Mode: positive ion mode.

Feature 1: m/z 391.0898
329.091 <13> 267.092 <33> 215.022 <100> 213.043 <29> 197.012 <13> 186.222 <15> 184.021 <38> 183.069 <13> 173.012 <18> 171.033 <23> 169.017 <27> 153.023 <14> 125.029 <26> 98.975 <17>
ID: Candidate ion formulas, none certain: C12H25O10P2+, score 0.12. tR 125 s.

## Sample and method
Sample origin: Phaeobacter piscinae
Instrument: 6540 Q-TOF LC/MS
Strain: S26
Genome: PRJNA266107
Time: 72 h
Genotype: wild type
Data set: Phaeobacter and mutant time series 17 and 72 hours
Keywords: Marine, Bacteria, Phaeobacter, Tropodithietic acid
